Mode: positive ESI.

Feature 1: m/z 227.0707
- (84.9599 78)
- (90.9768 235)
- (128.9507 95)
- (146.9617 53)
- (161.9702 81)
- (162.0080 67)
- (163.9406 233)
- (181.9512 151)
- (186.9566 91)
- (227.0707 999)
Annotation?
Likely iron adduct ion: FeC8H20O2Na+. Eluted at 670 s.

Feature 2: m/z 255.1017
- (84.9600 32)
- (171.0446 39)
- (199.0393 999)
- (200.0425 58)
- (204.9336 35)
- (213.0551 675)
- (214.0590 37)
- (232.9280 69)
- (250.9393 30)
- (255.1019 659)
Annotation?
Likely 3-(alpha,alpha-dimethylallyl)psoralen, C=CC(C)(C)c1cc2cc3ccoc3cc2oc1=O or a close isomer (C16H14O3, [M+H]+). Class: Coumarins and derivatives. Eluted at 675 s.
Ranked candidates for C16H14O3 [M+H]+: 3-(alpha,alpha-dimethylallyl)psoralen, C=CC(C)(C)c1cc2cc3ccoc3cc2oc1=O: 0.49; none of these: 0.51
Peaks: 255.1019: C16H15O3+ (precursor); 213.0551: C13H9O3+ loss of C3H6; 199.0393: C12H7O3+ loss of C4H8

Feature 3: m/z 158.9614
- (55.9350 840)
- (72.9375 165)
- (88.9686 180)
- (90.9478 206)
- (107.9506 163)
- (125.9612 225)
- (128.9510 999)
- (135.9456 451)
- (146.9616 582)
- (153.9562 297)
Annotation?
Reads as inorganic or metal-containing ion. Eluted at 681 s.

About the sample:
Acquired on: Q-Exactive plus
Study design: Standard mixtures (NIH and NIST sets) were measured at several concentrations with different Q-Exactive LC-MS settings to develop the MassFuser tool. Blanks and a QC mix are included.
Run type: standard
Material: NIH standard mixture
Method: MS1 resolution 35K, TOP4
Dose: concentration level 1
Project: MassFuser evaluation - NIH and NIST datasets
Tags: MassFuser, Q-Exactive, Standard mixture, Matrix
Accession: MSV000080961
